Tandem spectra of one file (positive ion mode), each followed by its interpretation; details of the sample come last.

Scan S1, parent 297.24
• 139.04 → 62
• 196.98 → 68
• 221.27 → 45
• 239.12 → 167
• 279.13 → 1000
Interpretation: Best ion formula, uncertain: C18H33O3+. This scan alone may not settle the call. Eluted at 5800 s. Energy setting: 35.

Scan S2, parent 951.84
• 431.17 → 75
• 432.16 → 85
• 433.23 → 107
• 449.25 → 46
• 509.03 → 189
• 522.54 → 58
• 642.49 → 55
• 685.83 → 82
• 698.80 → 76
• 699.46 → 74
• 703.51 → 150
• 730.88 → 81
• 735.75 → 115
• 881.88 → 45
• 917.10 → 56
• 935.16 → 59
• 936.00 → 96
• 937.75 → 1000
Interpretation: Best ion formula, uncertain: C62H111O6+. This scan alone may not settle the call. Eluted at 6082 s. Energy setting: 35.

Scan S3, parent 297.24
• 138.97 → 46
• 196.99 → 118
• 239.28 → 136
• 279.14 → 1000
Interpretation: Best ion formula, uncertain: C18H33O3+. This scan alone may not settle the call. Eluted at 5802 s. Energy setting: 35.

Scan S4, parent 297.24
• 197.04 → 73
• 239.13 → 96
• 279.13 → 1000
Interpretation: Best ion formula, uncertain: C18H33O3+. This scan alone may not settle the call. Eluted at 5776 s. Energy setting: 35.

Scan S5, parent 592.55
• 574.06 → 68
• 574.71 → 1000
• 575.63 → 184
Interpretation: Reads as inorganic or metal-containing ion. Eluted at 6068 s. Energy setting: 35.

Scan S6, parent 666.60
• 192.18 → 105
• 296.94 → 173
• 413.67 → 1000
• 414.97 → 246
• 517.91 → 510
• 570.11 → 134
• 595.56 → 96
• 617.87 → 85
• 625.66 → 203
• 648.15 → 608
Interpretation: Reads as inorganic or metal-containing ion. Eluted at 5959 s. Energy setting: 35.

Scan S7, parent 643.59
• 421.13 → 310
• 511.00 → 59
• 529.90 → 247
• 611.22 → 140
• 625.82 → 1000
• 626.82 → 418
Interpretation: Reads as inorganic or metal-containing ion. Eluted at 5777 s. Energy setting: 35.

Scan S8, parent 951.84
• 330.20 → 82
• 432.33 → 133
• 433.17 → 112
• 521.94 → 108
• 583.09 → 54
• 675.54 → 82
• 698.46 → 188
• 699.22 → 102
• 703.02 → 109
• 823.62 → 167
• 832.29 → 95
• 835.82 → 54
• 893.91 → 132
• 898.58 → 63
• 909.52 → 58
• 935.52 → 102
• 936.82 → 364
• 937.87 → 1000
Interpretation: Best ion formula, uncertain: C62H111O6+. This scan alone may not settle the call. Eluted at 6083 s. Energy setting: 35.

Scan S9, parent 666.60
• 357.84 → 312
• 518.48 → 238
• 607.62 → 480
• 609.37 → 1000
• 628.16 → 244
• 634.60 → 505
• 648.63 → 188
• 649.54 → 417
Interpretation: Reads as inorganic or metal-containing ion. Eluted at 5908 s. Energy setting: 35.

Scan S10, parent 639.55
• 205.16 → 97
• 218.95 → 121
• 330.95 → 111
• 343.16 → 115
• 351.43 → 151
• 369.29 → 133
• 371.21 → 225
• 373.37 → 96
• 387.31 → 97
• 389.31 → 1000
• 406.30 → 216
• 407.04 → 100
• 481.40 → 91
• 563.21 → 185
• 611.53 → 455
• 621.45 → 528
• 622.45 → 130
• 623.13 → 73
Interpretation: Best ion formula, uncertain: C39H75O6+. This ion alone may not settle the call. Eluted at 5974 s. Energy setting: 35.

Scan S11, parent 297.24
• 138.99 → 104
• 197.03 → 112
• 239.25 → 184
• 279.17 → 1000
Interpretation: Best ion formula, uncertain: C18H33O3+. This scan alone may not settle the call. Eluted at 5827 s. Energy setting: 35.

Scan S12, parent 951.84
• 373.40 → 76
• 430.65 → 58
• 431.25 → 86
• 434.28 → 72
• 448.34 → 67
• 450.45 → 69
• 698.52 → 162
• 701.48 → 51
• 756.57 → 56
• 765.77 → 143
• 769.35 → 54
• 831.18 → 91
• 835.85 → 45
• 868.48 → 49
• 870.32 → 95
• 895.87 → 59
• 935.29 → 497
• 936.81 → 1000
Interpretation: Best ion formula, uncertain: C62H111O6+. Eluted at 6080 s. Energy setting: 35.

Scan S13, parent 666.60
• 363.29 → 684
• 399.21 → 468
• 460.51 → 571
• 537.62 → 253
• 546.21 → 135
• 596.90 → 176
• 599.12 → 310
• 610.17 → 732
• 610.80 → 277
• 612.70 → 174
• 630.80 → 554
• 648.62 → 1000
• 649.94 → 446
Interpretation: Reads as inorganic or metal-containing ion. Eluted at 6036 s. Energy setting: 35.

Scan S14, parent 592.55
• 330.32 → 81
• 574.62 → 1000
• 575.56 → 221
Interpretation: Reads as inorganic or metal-containing ion. Eluted at 6071 s. Energy setting: 35.

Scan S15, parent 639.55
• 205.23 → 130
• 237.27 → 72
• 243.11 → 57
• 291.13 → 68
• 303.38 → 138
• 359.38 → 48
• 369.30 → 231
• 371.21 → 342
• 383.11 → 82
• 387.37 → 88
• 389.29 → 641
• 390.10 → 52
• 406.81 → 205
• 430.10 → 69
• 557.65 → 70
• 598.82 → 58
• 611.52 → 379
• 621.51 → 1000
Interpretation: Best ion formula, uncertain: C39H75O6+. This ion alone may not settle the call. Eluted at 5970 s. Energy setting: 35.

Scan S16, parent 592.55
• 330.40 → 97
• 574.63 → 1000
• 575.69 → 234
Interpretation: Reads as inorganic or metal-containing ion. Eluted at 6070 s. Energy setting: 35.

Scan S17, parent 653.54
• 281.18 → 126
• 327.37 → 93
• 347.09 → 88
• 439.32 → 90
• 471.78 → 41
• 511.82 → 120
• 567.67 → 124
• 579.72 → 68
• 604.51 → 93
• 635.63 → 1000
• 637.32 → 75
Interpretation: Reads as inorganic or metal-containing ion. Eluted at 5862 s. Energy setting: 35.

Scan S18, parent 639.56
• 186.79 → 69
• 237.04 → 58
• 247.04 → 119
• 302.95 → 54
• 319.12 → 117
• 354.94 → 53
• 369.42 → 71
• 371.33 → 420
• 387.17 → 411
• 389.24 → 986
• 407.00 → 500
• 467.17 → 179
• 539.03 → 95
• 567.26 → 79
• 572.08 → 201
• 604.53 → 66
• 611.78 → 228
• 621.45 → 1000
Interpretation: Best ion formula, uncertain: C39H75O6+. This ion alone may not settle the call. Eluted at 5899 s. Energy setting: 35.

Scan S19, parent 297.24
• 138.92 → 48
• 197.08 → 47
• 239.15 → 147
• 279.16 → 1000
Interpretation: Best ion formula, uncertain: C18H33O3+. This scan alone may not settle the call. Eluted at 5774 s. Energy setting: 35.

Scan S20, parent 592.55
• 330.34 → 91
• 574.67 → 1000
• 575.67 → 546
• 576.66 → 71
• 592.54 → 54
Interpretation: Reads as inorganic or metal-containing ion. This scan alone may not settle the call. Eluted at 6078 s. Energy setting: 35.

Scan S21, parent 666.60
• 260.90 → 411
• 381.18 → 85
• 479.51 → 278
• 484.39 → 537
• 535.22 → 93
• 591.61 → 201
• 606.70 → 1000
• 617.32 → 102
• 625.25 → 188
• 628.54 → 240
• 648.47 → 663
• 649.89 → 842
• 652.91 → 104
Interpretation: Reads as inorganic or metal-containing ion. Eluted at 6011 s. Energy setting: 35.

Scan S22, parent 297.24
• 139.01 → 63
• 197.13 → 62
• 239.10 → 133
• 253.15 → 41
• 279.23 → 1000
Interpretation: Best ion formula, uncertain: C18H33O3+. This scan alone may not settle the call. Eluted at 5830 s. Energy setting: 35.

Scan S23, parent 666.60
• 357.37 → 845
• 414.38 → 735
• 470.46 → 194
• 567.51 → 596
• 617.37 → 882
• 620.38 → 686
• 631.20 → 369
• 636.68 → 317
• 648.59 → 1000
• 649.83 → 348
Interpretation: Best ion formula, uncertain: C41H80NO5+. Eluted at 6039 s. Energy setting: 35.

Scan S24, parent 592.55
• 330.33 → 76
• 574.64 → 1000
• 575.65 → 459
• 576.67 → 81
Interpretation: Reads as inorganic or metal-containing ion. This scan alone may not settle the call. Eluted at 6076 s. Energy setting: 35.

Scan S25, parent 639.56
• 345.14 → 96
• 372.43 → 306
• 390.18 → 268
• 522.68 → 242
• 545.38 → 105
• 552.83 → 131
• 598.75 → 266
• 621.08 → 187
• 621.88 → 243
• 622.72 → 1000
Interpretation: Best ion formula, uncertain: C39H75O6+. Eluted at 5815 s. Energy setting: 35.

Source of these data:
Mass spectrometer: LTQ-FT (Thermo Fisher Scientific)
Sample: blank or medium control
Dataset: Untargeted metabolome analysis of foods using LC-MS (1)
